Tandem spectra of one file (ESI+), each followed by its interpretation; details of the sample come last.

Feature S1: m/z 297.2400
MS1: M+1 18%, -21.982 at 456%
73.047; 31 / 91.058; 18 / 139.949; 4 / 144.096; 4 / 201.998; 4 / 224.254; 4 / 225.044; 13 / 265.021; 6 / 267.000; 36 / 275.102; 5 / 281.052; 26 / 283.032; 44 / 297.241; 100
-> Ion formula C16H34NaO3+; adduct and structure open. This ion alone may not settle the call. Some main peaks are unassigned, so the spectrum may be mixed. Retention time: 2.7 min. Collision energy 35.

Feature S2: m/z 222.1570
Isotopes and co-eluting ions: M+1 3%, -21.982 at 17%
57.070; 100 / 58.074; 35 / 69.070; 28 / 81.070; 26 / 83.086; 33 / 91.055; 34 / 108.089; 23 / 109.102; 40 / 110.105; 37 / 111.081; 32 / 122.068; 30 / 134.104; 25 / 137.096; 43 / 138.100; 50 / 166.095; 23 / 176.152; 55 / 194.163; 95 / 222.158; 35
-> Ion formula C14H21O2+; adduct and structure open. The selected precursor is its M+1 isotope peak. Retention time: 2.7 min. Collision energy 35.

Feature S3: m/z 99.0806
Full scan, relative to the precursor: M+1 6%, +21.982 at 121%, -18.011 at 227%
53.039; 8 "C4H5+ (C2H6O lost)" / 55.054; 22 "C4H7+ (C2H4O lost)" / 79.055; 34 / 81.070; 100 "C6H9+ (H2O lost)" / 99.081; 19 "precursor"
-> Ion C6H11O+, likely [M+H]+ of C6H10O; structure open. Retention time: 2.7 min. Collision energy 35.
Possible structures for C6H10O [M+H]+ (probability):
  Cyclohexanone, O=C1CCCCC1 (0.22)
  3-methylcyclopentanone, CC1CCC(=O)C1 (0.08)
  4-hexen-3-one, CC=CC(=O)CC (0.07)
  other (0.63)

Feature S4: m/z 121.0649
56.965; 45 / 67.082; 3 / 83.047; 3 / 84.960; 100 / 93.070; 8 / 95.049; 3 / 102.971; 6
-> Best ion formula, uncertain: C8H9O+. The call may need more than this one scan. Some main peaks are unassigned, so the spectrum may be mixed. The spectrum may be mixed. Retention time: 2.7 min. Collision energy 35.

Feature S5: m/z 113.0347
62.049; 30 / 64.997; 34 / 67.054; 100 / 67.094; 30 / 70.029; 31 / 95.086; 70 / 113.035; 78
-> Ion formula C4H5N2O2+; adduct and structure open. This scan alone may not settle the call. Some main peaks are unassigned, so the spectrum may be mixed. The spectrum may be mixed. Retention time: 2.7 min. Collision energy 35.

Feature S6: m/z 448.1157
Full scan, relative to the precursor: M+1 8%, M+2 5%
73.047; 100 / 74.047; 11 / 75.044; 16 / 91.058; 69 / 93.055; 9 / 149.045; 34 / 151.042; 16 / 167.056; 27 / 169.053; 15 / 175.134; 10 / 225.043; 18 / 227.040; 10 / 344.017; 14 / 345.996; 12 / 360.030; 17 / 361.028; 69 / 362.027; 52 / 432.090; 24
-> Likely metal adduct ion. Retention time: 2.7 min. Collision energy 35.

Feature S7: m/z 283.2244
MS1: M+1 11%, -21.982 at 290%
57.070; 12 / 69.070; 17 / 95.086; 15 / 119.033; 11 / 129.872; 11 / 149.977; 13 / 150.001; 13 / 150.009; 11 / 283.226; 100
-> Ion formula C15H32NaO3+; adduct and structure open. This ion alone may not settle the call. Retention time: 2.7 min. Collision energy 35.

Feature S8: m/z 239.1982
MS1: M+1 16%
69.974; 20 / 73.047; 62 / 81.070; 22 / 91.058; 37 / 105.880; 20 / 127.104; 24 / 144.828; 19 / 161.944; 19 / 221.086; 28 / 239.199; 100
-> Likely siloxane background ion. This scan alone may not settle the call. Retention time: 2.7 min. Collision energy 35.

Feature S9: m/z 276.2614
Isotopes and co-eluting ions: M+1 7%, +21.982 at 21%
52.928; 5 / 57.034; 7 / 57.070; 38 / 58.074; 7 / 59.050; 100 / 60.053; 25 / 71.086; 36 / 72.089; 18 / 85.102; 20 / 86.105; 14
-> Ion C16H35O3+, likely [M+H]+ of C16H34O3; structure open. The selected precursor is its M+1 isotope peak. Retention time: 2.7 min. Collision energy 35.

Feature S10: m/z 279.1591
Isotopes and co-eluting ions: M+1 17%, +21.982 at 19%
57.070; 13 "C4H9+" / 59.049; 4 "C3H7O+" / 121.029; 4 "C7H5O2+" / 149.024; 100 "C8H5O3+" / 201.047; 3 / 219.058; 6
-> Likely Dibutyl phthalate, CCCCOC(=O)c1ccccc1C(=O)OCCCC or a close isomer (C16H22O4, [M+H]+). Retention time: 2.7 min. Collision energy 35.
Possible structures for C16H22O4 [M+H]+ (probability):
  Dibutyl phthalate, CCCCOC(=O)c1ccccc1C(=O)OCCCC (0.82)
  Diisobutyl phthalate, CC(C)COC(=O)c1ccccc1C(=O)OCC(C)C (0.06)
  other (0.12)

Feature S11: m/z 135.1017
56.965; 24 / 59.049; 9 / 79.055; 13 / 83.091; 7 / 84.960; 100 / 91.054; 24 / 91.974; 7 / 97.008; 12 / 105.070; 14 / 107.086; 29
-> Best ion formula, uncertain: C6H15O3+. Some main peaks are unassigned, so the spectrum may be mixed. The spectrum may be mixed. Retention time: 2.7 min. Collision energy 35.

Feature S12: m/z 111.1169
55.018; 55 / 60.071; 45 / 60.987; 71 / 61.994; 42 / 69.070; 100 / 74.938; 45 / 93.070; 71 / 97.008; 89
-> Best ion formula, uncertain: C8H15+. Some main peaks are unassigned, so the spectrum may be mixed. The spectrum may be mixed. Retention time: 2.7 min. Collision energy 35.

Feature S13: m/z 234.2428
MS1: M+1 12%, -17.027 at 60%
57.026; 4 / 57.070; 43 "C4H9+" / 59.050; 100 "C3H7O+" / 71.086; 30 "C5H11+" / 75.040; 4 / 85.102; 21 "C6H13+" / 85.872; 4 / 94.953; 5 / 140.144; 5 / 164.940; 5
-> Ion C13H32NO2+, likely [M+NH4]+ of C13H28O2; structure open. Retention time: 2.7 min. Collision energy 35.

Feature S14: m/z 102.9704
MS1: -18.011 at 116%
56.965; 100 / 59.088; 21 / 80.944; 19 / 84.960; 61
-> Likely inorganic or metal-containing ion. Retention time: 2.7 min. Collision energy 35.

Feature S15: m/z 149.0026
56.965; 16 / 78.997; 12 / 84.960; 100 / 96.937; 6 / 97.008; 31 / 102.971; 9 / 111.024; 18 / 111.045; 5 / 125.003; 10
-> Probably not a sample metabolite as such: calcium adduct ion, CaC5H5N2O+. The spectrum may be mixed. Retention time: 2.7 min. Collision energy 35.

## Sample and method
Organism or sample type: Vibrio cholerae
MS platform: Thermo Fusion Orbitrap
Strain: N16961 background
Method: rp pos
Material: bacterial cells
This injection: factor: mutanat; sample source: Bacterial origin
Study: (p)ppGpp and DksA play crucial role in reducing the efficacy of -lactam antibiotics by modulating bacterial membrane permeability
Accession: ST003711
